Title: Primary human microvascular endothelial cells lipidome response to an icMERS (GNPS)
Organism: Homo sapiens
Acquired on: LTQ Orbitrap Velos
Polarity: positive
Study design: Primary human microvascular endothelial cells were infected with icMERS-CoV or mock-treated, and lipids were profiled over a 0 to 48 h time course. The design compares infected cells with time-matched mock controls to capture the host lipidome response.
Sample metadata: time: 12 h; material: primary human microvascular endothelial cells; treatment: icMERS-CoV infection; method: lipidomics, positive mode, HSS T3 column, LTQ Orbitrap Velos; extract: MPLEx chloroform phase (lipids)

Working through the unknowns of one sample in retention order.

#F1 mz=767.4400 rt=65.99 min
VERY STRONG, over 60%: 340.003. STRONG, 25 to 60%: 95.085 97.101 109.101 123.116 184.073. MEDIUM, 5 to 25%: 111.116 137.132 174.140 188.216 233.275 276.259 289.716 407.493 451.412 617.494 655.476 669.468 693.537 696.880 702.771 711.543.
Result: Small ions: 137.132 C10H17+, 123.116 C9H15+, 111.116 C8H15+, 109.101 C8H13+, 97.101 C7H13+, 95.085 C7H11+.

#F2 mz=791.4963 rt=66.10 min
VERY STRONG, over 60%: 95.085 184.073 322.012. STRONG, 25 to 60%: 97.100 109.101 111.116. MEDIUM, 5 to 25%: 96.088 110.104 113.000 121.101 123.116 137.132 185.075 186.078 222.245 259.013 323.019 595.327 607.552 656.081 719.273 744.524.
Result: Small ions: 137.132 C10H17+, 123.116 C9H15+, 121.101 C9H13+, 111.116 C8H15+, 109.101 C8H13+, 97.100 C7H13+, 95.085 C7H11+.

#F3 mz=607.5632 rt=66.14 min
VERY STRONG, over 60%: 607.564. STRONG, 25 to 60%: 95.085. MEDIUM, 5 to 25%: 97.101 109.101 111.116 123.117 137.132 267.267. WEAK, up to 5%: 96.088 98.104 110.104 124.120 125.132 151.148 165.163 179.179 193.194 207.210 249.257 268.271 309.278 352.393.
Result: Composition C39H75O4+; not identified further. Class: Glycerolipids.
Peaks:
- 95.085: C7H11+
- 97.101: C7H13+
- 109.101: C8H13+
- 111.116: C8H15+
- 123.117: C9H15+
- 125.132: C9H17+
- 137.132: C10H17+
- 151.148: C11H19+
- 165.163: C12H21+
- 179.179: C13H23+
- 249.257: C18H33+
- 267.267: C18H35O+
- 309.278: C20H37O2+
- 607.564: C39H75O4+ (precursor)

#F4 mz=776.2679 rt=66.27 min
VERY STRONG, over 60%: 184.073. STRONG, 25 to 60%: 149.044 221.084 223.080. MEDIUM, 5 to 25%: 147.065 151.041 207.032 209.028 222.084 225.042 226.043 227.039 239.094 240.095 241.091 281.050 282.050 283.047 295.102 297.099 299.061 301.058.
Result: Reads as siloxane background ion. A better scan would help confirm this.

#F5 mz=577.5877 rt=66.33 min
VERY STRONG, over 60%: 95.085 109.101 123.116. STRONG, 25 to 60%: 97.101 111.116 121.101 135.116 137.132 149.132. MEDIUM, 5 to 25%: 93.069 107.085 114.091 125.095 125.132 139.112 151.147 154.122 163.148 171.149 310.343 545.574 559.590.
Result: C39H77O2+; most likely C39H76O2 as [M+H]+. No structure assigned.
Peaks:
- 93.069: C7H9+
- 95.085: C7H11+
- 97.101: C7H13+
- 107.085: C8H11+
- 109.101: C8H13+
- 111.116: C8H15+
- 121.101: C9H13+
- 123.116: C9H15+
- 125.095: C8H13O+
- 125.132: C9H17+
- 135.116: C10H15+
- 137.132: C10H17+
- 139.112: C9H15O+
- 149.132: C11H17+
- 151.147: C11H19+
- 163.148: C12H19+

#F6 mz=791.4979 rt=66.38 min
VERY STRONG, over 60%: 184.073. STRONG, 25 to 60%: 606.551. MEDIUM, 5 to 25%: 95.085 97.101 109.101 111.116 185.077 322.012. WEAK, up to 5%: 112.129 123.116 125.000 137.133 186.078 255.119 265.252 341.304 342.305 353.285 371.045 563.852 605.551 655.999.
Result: Small ions: 111.116 C8H15+, 109.101 C8H13+, 97.101 C7H13+, 95.085 C7H11+.

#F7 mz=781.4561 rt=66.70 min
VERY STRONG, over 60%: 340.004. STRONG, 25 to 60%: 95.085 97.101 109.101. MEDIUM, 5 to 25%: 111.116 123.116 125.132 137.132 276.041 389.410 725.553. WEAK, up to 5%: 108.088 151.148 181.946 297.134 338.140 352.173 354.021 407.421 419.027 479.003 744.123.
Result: Small ions: 137.132 C10H17+, 125.132 C9H17+, 123.116 C9H15+, 111.116 C8H15+, 109.101 C8H13+, 97.101 C7H13+, 95.085 C7H11+.

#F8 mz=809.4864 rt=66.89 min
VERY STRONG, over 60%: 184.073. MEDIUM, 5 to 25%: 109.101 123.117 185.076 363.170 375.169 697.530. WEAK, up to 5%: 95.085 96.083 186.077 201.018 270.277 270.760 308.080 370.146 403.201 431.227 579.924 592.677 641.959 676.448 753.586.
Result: Small ions: 123.117 C9H15+, 109.101 C8H13+.

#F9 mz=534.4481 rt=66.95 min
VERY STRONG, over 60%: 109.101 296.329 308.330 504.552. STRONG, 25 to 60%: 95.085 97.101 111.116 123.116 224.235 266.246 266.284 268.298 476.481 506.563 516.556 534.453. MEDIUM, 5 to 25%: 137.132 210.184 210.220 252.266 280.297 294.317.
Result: Tentative composition C33H60NO4+.
Peaks:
- 95.085: C7H11+
- 97.101: C7H13+
- 109.101: C8H13+
- 111.116: C8H15+
- 123.116: C9H15+
- 137.132: C10H17+
- 210.184: C13H24NO+
- 210.220: C14H28N+
- 224.235: C15H30N+
- 252.266: C17H34N+
- 266.246: C17H32NO+
- 266.284: C18H36N+
- 268.298: C18H38N+
- 280.297: C19H38N+
- 296.329: C20H42N+
- 308.330: C21H42N+
- 534.453: C33H60NO4+ (precursor)

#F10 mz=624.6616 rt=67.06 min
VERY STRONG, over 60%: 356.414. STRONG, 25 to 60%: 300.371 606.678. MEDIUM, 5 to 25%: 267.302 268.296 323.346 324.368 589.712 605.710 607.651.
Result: Tentative composition C41H86NO2+.

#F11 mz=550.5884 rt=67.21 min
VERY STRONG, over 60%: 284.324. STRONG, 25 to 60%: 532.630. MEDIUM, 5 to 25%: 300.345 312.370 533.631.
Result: Tentative composition C37H76NO+. A better scan would help confirm this.

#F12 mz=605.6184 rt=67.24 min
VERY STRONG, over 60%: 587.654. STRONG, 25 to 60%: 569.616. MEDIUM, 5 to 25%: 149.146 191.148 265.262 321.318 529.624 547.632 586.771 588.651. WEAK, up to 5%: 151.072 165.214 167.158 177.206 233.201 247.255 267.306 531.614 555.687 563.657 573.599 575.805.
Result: Tentative composition C41H81O2+. A better scan would help confirm this.

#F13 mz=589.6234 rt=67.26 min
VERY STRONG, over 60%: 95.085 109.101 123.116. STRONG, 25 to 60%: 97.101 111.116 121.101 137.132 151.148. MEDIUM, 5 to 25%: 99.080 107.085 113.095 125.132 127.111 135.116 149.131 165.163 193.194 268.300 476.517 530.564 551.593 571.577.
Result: Formula candidates: C41H81O+ (87% of fragment height). The first would be C41H80O as [M+H]+. If C41H81O+: fragment formulas: 193.194 C14H25+, 165.163 C12H21+, 151.148 C11H19+, 149.131 C11H17+, 137.132 C10H17+, 135.116 C10H15+, 127.111 C8H15O+, 125.132 C9H17+, 123.116 C9H15+, 121.101 C9H13+, 113.095 C7H13O+, 111.116 C8H15+, 109.101 C8H13+, 107.085 C8H11+, 99.080 C6H11O+, 97.101 C7H13+, 95.085 C7H11+.

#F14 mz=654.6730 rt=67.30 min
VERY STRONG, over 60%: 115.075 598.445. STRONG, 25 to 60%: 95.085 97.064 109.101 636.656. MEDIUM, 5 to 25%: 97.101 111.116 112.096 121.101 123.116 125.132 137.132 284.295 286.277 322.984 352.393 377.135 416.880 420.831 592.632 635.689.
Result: Tentative composition C42H88NO3+. A better scan would help confirm this.
Peaks:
- 95.085: C7H11+
- 97.064: C6H9O+
- 97.101: C7H13+
- 109.101: C8H13+
- 111.116: C8H15+
- 115.075: C6H11O2+
- 121.101: C9H13+
- 123.116: C9H15+
- 125.132: C9H17+
- 137.132: C10H17+
- 284.295: C18H38NO+
- 352.393: C24H50N+

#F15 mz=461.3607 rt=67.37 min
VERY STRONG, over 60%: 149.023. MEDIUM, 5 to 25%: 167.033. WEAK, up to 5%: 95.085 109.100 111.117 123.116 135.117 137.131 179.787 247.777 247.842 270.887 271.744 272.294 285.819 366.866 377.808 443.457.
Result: Tentatively 1-O-decyl 2-O-(9-methyldecyl) benzene-1,2-dicarboxylate, CCCCCCCCCCOC(=O)c1ccccc1C(=O)OCCCCCCCCC(C)C or a related isomer (C29H48O4, [M+H]+). Class: Benzene and substituted derivatives.
Peaks:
- 95.085: C7H11+
- 109.100: C8H13+
- 123.116: C9H15+
- 149.023: C8H5O3+
- 167.033: C8H7O4+
Ranked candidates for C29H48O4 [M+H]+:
- 1-O-decyl 2-O-undecyl benzene-1,2-dicarboxylate, CCCCCCCCCCCOC(=O)c1ccccc1C(=O)OCCCCCCCCCC: 0.25
- CCCCCCCCCCCCCCOC(=O)c1ccccc1C(=O)OC(C(C)C)C(C)C: 0.04
- 2-O-heptan-2-yl 1-O-tetradecyl benzene-1,2-dicarboxylate, CCCCCCCCCCCCCCOC(=O)c1ccccc1C(=O)OC(C)CCCCC: 0.03
- 1-O-decyl 2-O-(9-methyldecyl) benzene-1,2-dicarboxylate, CCCCCCCCCCOC(=O)c1ccccc1C(=O)OCCCCCCCCC(C)C: 0.03
- something else: 0.65

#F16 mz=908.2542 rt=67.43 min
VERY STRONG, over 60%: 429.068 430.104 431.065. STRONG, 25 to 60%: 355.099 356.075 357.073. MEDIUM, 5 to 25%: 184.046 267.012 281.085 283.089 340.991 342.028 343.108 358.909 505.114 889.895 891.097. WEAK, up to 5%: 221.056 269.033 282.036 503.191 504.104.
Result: Reads as siloxane background ion. A better scan would help confirm this.

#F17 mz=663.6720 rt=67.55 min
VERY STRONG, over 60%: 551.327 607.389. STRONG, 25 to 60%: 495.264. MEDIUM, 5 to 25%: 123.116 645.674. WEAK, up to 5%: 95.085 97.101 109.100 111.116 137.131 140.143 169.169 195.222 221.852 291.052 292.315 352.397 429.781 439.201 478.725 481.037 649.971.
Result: Tentative composition C43H87N2O2+. Another ion of the same compound would help confirm this.

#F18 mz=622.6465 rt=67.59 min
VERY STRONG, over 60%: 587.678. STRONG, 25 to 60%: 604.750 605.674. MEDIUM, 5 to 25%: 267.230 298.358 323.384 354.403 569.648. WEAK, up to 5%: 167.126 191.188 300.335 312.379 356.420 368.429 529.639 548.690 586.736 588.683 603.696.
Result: Composition C41H84NO2+; not identified further. A better scan would help confirm this. Some main peaks are unassigned, so the spectrum may be mixed.

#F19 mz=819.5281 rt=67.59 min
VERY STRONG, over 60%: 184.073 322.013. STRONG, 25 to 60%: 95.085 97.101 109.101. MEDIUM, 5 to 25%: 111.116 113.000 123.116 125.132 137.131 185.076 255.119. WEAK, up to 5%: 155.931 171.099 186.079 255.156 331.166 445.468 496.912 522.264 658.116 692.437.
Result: Small ions: 137.131 C10H17+, 125.132 C9H17+, 123.116 C9H15+, 111.116 C8H15+, 109.101 C8H13+, 97.101 C7H13+, 95.085 C7H11+.

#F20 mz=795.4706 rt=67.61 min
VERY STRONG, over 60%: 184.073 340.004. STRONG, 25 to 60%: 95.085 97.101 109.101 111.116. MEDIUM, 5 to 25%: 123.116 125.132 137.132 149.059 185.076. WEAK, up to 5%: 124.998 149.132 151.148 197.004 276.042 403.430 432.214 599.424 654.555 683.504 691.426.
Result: Small ions: 137.132 C10H17+, 125.132 C9H17+, 123.116 C9H15+, 111.116 C8H15+, 109.101 C8H13+, 97.101 C7H13+, 95.085 C7H11+.

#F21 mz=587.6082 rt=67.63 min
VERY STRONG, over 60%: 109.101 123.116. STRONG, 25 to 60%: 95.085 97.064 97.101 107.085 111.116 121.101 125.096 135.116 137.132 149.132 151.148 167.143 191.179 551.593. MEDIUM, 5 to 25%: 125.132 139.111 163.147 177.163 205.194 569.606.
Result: Formula candidates: C41H79O+ (96% of fragment height). Small ions: 163.147 C12H19+, 151.148 C11H19+, 149.132 C11H17+, 137.132 C10H17+, 135.116 C10H15+, 125.132 C9H17+, 123.116 C9H15+, 121.101 C9H13+, 111.116 C8H15+, 109.101 C8H13+, 107.085 C8H11+, 97.101 C7H13+, 95.085 C7H11+.

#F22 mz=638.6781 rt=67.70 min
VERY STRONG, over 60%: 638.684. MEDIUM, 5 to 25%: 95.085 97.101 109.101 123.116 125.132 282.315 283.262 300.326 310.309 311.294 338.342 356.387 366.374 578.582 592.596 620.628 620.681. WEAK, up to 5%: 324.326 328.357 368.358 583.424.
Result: Small ions: 125.132 C9H17+, 123.116 C9H15+, 109.101 C8H13+, 97.101 C7H13+, 95.085 C7H11+.
